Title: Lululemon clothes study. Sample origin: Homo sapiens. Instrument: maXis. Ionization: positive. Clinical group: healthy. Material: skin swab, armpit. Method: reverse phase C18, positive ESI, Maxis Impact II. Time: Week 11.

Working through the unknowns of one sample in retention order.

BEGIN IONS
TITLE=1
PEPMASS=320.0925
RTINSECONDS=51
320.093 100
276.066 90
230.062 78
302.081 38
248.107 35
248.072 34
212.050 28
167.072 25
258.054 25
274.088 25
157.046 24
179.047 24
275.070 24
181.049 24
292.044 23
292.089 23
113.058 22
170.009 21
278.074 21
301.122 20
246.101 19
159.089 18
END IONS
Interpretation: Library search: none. Formula: undetermined. Mass differences fit H2O to 302.081, CH3NO to 275.070, CH2O2 to 274.088.

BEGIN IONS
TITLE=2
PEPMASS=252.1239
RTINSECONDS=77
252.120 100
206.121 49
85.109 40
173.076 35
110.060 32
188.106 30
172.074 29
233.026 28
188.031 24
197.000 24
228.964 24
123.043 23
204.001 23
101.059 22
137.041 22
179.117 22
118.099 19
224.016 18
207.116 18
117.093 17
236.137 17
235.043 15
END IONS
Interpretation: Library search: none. Formula: undetermined. Mass differences fit CH2O2 to 206.121. Small ions: 118.099 C4H12N3O+.

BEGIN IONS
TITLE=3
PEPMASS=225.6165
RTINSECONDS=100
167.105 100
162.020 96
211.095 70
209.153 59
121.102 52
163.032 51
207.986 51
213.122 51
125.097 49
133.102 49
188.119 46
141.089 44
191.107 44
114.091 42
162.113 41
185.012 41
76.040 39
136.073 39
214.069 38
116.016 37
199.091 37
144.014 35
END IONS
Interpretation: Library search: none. Formula: undetermined.
